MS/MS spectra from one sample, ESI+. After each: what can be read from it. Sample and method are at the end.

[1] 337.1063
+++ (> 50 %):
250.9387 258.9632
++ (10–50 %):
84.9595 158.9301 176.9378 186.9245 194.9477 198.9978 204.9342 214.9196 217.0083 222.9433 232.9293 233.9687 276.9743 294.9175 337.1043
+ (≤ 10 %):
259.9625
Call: Ion formula probably C18H18NaO5+. This ion alone may not settle the call. Some main peaks are unassigned, so the spectrum may be mixed. Observed at 0.0 min.

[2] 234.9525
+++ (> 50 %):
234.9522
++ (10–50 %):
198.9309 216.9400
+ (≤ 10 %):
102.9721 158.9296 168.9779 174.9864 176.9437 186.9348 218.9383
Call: Reads as inorganic or metal-containing ion. (p = 0.80). Observed at 0.1 min.

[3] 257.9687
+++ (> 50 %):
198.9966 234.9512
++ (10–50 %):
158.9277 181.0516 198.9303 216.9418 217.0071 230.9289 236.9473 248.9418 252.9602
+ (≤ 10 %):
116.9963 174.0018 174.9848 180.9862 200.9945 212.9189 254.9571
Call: Reads as inorganic or metal-containing ion. (p = 0.80). Observed at 0.1 min.

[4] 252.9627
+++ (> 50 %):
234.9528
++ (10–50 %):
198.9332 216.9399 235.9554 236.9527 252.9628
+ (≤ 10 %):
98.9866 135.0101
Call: Reads as inorganic or metal-containing ion. (p = 0.80). Observed at 0.1 min.

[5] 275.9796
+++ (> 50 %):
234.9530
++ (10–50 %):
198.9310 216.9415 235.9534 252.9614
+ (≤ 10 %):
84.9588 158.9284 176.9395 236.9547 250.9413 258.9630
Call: Reads as inorganic or metal-containing ion. (p = 0.80). Observed at 0.2 min.

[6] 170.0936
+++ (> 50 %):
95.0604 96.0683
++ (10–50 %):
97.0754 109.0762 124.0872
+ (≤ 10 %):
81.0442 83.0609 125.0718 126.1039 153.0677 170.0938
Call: Likely 3-methylhistidine, Cn1cncc1CC(N)C(=O)O (C7H11N3O2, [M+H]+). (p = 0.75). Observed at 0.2 min.
Candidates for C7H11N3O2 [M+H]+, with the chance of each: 3-methylhistidine, Cn1cncc1CC(N)C(=O)O (0.75) | 1-Methyl-L-histidine, Cn1cnc(CC(N)C(=O)O)c1 (0.05) | not listed (0.20)
Fragment ions: 170.0938 precursor | 126.1039 C6H12N3+ (loss of CO2) | 125.0718 C6H9N2O+ (loss of CH3NO) | 124.0872 C6H10N3+ (loss of CH2O2) | 109.0762 C6H9N2+ (loss of CH3NO2) | 97.0754 C5H9N2+ (loss of C2H3NO2) | 95.0604 C5H7N2+ (loss of C2H5NO2) | 83.0609 C4H7N2+ (loss of C3H5NO2) | 81.0442 C4H5N2+ (loss of C3H7NO2)

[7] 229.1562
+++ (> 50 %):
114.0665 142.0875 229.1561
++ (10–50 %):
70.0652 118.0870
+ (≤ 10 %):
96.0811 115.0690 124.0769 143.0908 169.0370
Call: The ion is C11H21N2O3+. This scan alone may not settle the call. (p = 0.97). Observed at 0.3 min.
Fragment ions: 229.1561 precursor | 142.0875 C7H12NO2+ (loss of C4H9NO) | 124.0769 C7H10NO+ (loss of C4H11NO2) | 118.0870 C5H12NO2+ (loss of C6H9NO) | 96.0811 C6H10N+ (loss of C5H11NO3) | 70.0652 C4H8N+ (loss of C7H13NO3)

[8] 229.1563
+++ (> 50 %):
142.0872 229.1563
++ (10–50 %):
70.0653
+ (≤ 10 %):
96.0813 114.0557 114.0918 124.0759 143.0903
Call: [M]+ of C11H21N2O3; best candidate, uncertain: Tmap, CC(C(=O)N1CCCC1C(=O)[O-])[N+](C)(C)C. (p = 0.68). Observed at 0.4 min.
Candidates, with the chance of each: Tmap, CC(C(=O)N1CCCC1C(=O)[O-])[N+](C)(C)C as [M]+ (0.68) | C[N+](C)(C)CCC(=O)N1CCCC1C(=O)O as [M]+ (in silico) (0.03) | not listed (0.29)
Fragment ions: 229.1563 precursor | 142.0872 C7H12NO2+ (loss of C4H9NO) | 124.0759 C7H10NO+ (loss of C4H11NO2) | 114.0918 C6H12NO+ (loss of C5H9NO2) | 114.0557 C5H8NO2+ (loss of C6H13NO) | 96.0813 C6H10N+ (loss of C5H11NO3) | 70.0653 C4H8N+ (loss of C7H13NO3)

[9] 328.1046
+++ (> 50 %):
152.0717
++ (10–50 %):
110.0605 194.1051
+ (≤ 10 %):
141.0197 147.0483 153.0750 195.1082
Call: [M+H]+ of C14H17NO8; probably Acetaminophen glucuronide, CC(=O)Nc1ccc(OC2OC(C(=O)O)C(O)C(O)C2O)cc1 or a near isomer. (p = 0.72). Observed at 0.5 min.
Candidates for C14H17NO8 [M+H]+, with the chance of each: Acetaminophen glucuronide, CC(=O)Nc1ccc(OC2OC(C(=O)O)C(O)C(O)C2O)cc1 (0.72) | CC(=O)Nc1ccc(OC(=O)C2OC(O)C(O)C(O)C2O)cc1 (0.04) | CC(=O)Nc1ccccc1OC1OC(C(=O)O)C(O)C(O)C1O (0.04) | not listed (0.20)
Fragment ions: 152.0717 C8H10NO2+ (loss of C6H8O6) | 141.0197 C6H5O4+ (loss of C8H13NO4) | 110.0605 C6H8NO+

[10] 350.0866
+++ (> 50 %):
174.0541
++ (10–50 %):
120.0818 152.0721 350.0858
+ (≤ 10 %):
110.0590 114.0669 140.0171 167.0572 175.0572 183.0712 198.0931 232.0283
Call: [M+Na]+ of C14H17NO8; a weak lead is Acetaminophen glucuronide, CC(=O)Nc1ccc(OC2OC(C(=O)O)C(O)C(O)C2O)cc1 or something close to it. This ion alone may not settle the call. (p = 0.67). Observed at 0.5 min.
Fragment ions: 350.0858 precursor | 198.0931 C13H12NO+ (loss of CH5NaO7) | 174.0541 C8H9NNaO2+ (loss of C6H8O6) | 152.0721 C8H10NO2+ (loss of C6H7NaO6) | 120.0818 C8H10N+ | 110.0590 C4H9NNaO+

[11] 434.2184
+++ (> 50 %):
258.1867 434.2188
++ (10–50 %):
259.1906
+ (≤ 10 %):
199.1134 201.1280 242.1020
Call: [M+H]+ of C23H31NO7; a weak lead is dextrorphan O-glucuronide, CN1CCC23CCCCC2C1Cc1ccc(OC2OC(C(=O)O)C(O)C(O)C2O)cc13 or something close to it. (p = 0.52). Observed at 0.6 min.
Candidates for C23H31NO7 [M+H]+, with the chance of each: dextrorphan O-glucuronide, CN1CCC23CCCCC2C1Cc1ccc(OC2OC(C(=O)O)C(O)C(O)C2O)cc13 (0.39) | C[N+]1(C2OC(C(=O)[O-])C(O)C(O)C2O)CCC23CCCCC2C1Cc1ccc(O)cc13 (in silico) (0.03) | not listed (0.58)
Fragment ions: 434.2188 precursor | 258.1867 C17H24NO+ (loss of C6H8O6) | 242.1020 C11H16NO5+ (loss of C12H16O2) | 201.1280 C14H17O+ | 199.1134 C14H15O+

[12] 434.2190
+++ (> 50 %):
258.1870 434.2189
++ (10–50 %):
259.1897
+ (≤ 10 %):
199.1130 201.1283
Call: [M+H]+ of C23H31NO7; a weak lead is dextrorphan O-glucuronide, CN1CCC23CCCCC2C1Cc1ccc(OC2OC(C(=O)O)C(O)C(O)C2O)cc13 or something close to it. (p = 0.52). Observed at 0.6 min.
Candidates for C23H31NO7 [M+H]+, with the chance of each: dextrorphan O-glucuronide, CN1CCC23CCCCC2C1Cc1ccc(OC2OC(C(=O)O)C(O)C(O)C2O)cc13 (0.39) | C[N+]1(C2OC(C(=O)[O-])C(O)C(O)C2O)CCC23CCCCC2C1Cc1ccc(O)cc13 (in silico) (0.03) | not listed (0.58)
Fragment ions: 434.2189 precursor | 258.1870 C17H24NO+ (loss of C6H8O6) | 201.1283 C14H17O+ | 199.1130 C14H15O+

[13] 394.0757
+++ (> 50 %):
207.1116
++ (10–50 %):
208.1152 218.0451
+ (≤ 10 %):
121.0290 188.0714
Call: Formula candidates: C13H20N3O7S2+ (score 0.09, explains 97%). Observed at 0.7 min.

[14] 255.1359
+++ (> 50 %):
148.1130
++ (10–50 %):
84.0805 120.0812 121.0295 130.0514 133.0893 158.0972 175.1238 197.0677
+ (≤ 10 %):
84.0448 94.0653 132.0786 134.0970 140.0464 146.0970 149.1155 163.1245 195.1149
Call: C12H19N2O4+; most likely C12H18N2O4 as [M+H]+. No structure assigned. (p = 0.87). Observed at 0.7 min.
Candidates for C12H18N2O4 [M+H]+, with the chance of each: pyrraline, NC(CCCCn1c(C=O)ccc1CO)C(=O)O (0.30) | not listed (0.70)
Fragment ions: 195.1149 C10H15N2O2+ (loss of C2H4O2) | 175.1238 C11H15N2+ (loss of CH4O4) | 163.1245 C10H15N2+ (loss of C2H4O4) | 158.0972 C11H12N+ (loss of CH7NO4) | 148.1130 C10H14N+ (loss of C2H5NO4) | 146.0970 C10H12N+ (loss of C2H7NO4) | 134.0970 C9H12N+ (loss of C3H7NO4) | 133.0893 C9H11N+• | 130.0514 C5H8NO3+ (loss of C7H11NO) | 121.0295 C7H5O2+ (loss of C5H14N2O2) | 120.0812 C8H10N+ (loss of C4H9NO4) | 94.0653 C6H8N+ (loss of C6H11NO4) | 84.0805 C5H10N+ (loss of C7H9NO4) | 84.0448 C4H6NO+ (loss of C8H13NO3)

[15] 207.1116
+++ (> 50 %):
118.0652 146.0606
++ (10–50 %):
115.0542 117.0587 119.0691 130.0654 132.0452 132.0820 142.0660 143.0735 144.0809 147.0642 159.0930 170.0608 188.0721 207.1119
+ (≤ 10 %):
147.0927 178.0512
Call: The ion is C9H16N2NaO2+. This ion alone may not settle the call. Some main peaks are unassigned, so the spectrum may be mixed. Observed at 0.7 min.

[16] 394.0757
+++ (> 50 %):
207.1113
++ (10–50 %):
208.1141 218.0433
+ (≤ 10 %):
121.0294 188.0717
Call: Losses from the precursor: C6H8O6 to 218.0433. Formula candidates: C15H17NNaO10+ (score 0.26, explains 88%); C13H20N3O7S2+ (score 0.08, explains 94%). Observed at 0.8 min.

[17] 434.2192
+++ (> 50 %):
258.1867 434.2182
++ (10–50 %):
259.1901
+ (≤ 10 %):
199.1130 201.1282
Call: [M+H]+ of C23H31NO7; a weak lead is dextrorphan O-glucuronide, CN1CCC23CCCCC2C1Cc1ccc(OC2OC(C(=O)O)C(O)C(O)C2O)cc13 or something close to it. (p = 0.52). Observed at 0.9 min.
Candidates for C23H31NO7 [M+H]+, with the chance of each: dextrorphan O-glucuronide, CN1CCC23CCCCC2C1Cc1ccc(OC2OC(C(=O)O)C(O)C(O)C2O)cc13 (0.40) | C[N+]1(C2OC(C(=O)[O-])C(O)C(O)C2O)CCC23CCCCC2C1Cc1ccc(O)cc13 (in silico) (0.03) | not listed (0.57)
Fragment ions: 434.2182 precursor | 258.1867 C17H24NO+ (loss of C6H8O6) | 201.1282 C14H17O+ | 199.1130 C14H15O+

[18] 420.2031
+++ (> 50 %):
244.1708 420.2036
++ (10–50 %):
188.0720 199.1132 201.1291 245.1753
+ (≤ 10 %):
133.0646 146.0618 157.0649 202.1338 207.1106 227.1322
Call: [M+H]+ of C22H29NO7; a weak lead is O=C(O)C1OC(Oc2ccc3c(c2)C24CCCCC2C(C3)NCC4)C(O)C(O)C1O or something close to it. (p = 0.52). Observed at 0.9 min.
Candidates for C22H29NO7 [M+H]+, with the chance of each: O=C(O)C1OC(Oc2ccc3c(c2)C24CCCCC2C(C3)NCC4)C(O)C(O)C1O (0.37) | O=C(O)C1OC(Oc2ccc3c(c2)C24CCNC(CC2)CC4CC3)C(O)C(O)C1O (0.04) | not listed (0.59)
Fragment ions: 420.2036 precursor | 244.1708 C16H22NO+ (loss of C6H8O6) | 201.1291 C14H17O+ | 199.1132 C14H15O+ | 188.0720 C11H10NO2+ | 157.0649 C11H9O+ | 133.0646 C9H9O+

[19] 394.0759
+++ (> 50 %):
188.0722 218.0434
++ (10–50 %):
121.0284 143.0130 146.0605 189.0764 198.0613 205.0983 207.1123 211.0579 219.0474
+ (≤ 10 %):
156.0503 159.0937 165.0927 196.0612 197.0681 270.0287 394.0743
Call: Losses from the precursor: C6H8O6 to 218.0434. By mass alone: 165.0927 C10H13O2+. Observed at 0.9 min.

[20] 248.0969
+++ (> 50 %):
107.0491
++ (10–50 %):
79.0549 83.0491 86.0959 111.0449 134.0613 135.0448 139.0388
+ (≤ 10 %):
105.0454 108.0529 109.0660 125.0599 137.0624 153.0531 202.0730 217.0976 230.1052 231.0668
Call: Ion formula probably C10H18NO4S+. (p = 0.77). Observed at 0.9 min.
Fragment ions: 139.0388 C7H7O3+ (loss of C3H11NOS) | 135.0448 C8H7O2+ (loss of C2H11NO2S) | 125.0599 C7H9O2+ (loss of C3H9NO2S) | 111.0449 C6H7O2+ (loss of C4H11NO2S) | 109.0660 C7H9O+ (loss of C3H9NO3S) | 107.0491 C7H7O+ (loss of C3H11NO3S) | 83.0491 C5H7O+ (loss of C5H11NO3S) | 79.0549 C6H7+ (loss of C4H11NO4S)

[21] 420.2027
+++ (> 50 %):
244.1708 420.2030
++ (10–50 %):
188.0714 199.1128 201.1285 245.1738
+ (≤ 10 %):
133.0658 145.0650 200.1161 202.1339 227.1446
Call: [M+H]+ of C22H29NO7; a weak lead is O=C(O)C1OC(Oc2ccc3c(c2)C24CCCCC2C(C3)NCC4)C(O)C(O)C1O or something close to it. (p = 0.52). Observed at 1.0 min.
Candidates for C22H29NO7 [M+H]+, with the chance of each: O=C(O)C1OC(Oc2ccc3c(c2)C24CCCCC2C(C3)NCC4)C(O)C(O)C1O (0.38) | O=C(O)C1OC(Oc2ccc3c(c2)C24CCNC(CC2)CC4CC3)C(O)C(O)C1O (0.04) | not listed (0.58)
Fragment ions: 420.2030 precursor | 244.1708 C16H22NO+ (loss of C6H8O6) | 227.1446 C16H19O+ (loss of C6H11NO6) | 201.1285 C14H17O+ | 199.1128 C14H15O+ | 188.0714 C11H10NO2+ | 145.0650 C10H9O+ | 133.0658 C9H9O+

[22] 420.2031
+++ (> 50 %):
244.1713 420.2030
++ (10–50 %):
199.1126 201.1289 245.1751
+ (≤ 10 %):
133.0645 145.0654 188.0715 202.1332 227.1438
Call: [M+H]+ of C22H29NO7; a weak lead is O=C(O)C1OC(Oc2ccc3c(c2)C24CCCCC2C(C3)NCC4)C(O)C(O)C1O or something close to it. (p = 0.52). Observed at 1.0 min.
Candidates for C22H29NO7 [M+H]+, with the chance of each: O=C(O)C1OC(Oc2ccc3c(c2)C24CCCCC2C(C3)NCC4)C(O)C(O)C1O (0.39) | O=C(O)C1OC(Oc2ccc3c(c2)C24CCNC(CC2)CC4CC3)C(O)C(O)C1O (0.04) | not listed (0.57)
Fragment ions: 420.2030 precursor | 244.1713 C16H22NO+ (loss of C6H8O6) | 227.1438 C16H19O+ (loss of C6H11NO6) | 201.1289 C14H17O+ | 199.1126 C14H15O+ | 188.0715 C11H10NO2+ | 145.0654 C10H9O+ | 133.0645 C9H9O+

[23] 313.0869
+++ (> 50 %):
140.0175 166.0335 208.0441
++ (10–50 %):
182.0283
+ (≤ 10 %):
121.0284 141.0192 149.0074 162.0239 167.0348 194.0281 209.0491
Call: [M+H]+ of C13H16N2O5S; best candidate, uncertain: Acetaminophen mercapturate, CC(=O)Nc1ccc(O)c(SCC(NC(C)=O)C(=O)O)c1. (p = 0.51). Observed at 1.1 min.
Candidates for C13H16N2O5S [M+H]+, with the chance of each: Acetaminophen mercapturate, CC(=O)Nc1ccc(O)c(SCC(NC(C)=O)C(=O)O)c1 (0.51) | not listed (0.49)
Fragment ions: 208.0441 C10H10NO2S+ (loss of C3H7NO3) | 194.0281 C9H8NO2S+ (loss of C4H9NO3) | 182.0283 C8H8NO2S+ (loss of C5H9NO3) | 166.0335 C8H8NOS+ (loss of C5H9NO4) | 140.0175 C6H6NOS+ (loss of C7H11NO4) | 121.0284 C7H5O2+ (loss of C6H12N2O3S)

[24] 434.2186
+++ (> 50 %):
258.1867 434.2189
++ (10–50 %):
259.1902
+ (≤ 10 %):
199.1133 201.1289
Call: [M+H]+ of C23H31NO7; a weak lead is dextrorphan O-glucuronide, CN1CCC23CCCCC2C1Cc1ccc(OC2OC(C(=O)O)C(O)C(O)C2O)cc13 or something close to it. (p = 0.52). Observed at 1.1 min.
Candidates for C23H31NO7 [M+H]+, with the chance of each: dextrorphan O-glucuronide, CN1CCC23CCCCC2C1Cc1ccc(OC2OC(C(=O)O)C(O)C(O)C2O)cc13 (0.40) | C[N+]1(C2OC(C(=O)[O-])C(O)C(O)C2O)CCC23CCCCC2C1Cc1ccc(O)cc13 (in silico) (0.03) | not listed (0.57)
Fragment ions: 434.2189 precursor | 258.1867 C17H24NO+ (loss of C6H8O6) | 201.1289 C14H17O+ | 199.1133 C14H15O+

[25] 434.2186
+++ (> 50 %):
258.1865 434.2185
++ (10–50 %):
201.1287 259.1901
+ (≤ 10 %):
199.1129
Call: [M+H]+ of C23H31NO7; a weak lead is dextrorphan O-glucuronide, CN1CCC23CCCCC2C1Cc1ccc(OC2OC(C(=O)O)C(O)C(O)C2O)cc13 or something close to it. (p = 0.52). Observed at 1.2 min.
Candidates for C23H31NO7 [M+H]+, with the chance of each: dextrorphan O-glucuronide, CN1CCC23CCCCC2C1Cc1ccc(OC2OC(C(=O)O)C(O)C(O)C2O)cc13 (0.40) | C[N+]1(C2OC(C(=O)[O-])C(O)C(O)C2O)CCC23CCCCC2C1Cc1ccc(O)cc13 (in silico) (0.03) | not listed (0.57)
Fragment ions: 434.2185 precursor | 258.1865 C17H24NO+ (loss of C6H8O6) | 201.1287 C14H17O+ | 199.1129 C14H15O+

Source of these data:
Source: Homo sapiens
Acquired on: impact
Study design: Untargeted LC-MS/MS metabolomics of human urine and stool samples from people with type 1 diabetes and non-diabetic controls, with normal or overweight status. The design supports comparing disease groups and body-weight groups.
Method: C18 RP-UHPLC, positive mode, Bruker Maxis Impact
Clinical group: type 1 diabetes
Material: Urine
Project: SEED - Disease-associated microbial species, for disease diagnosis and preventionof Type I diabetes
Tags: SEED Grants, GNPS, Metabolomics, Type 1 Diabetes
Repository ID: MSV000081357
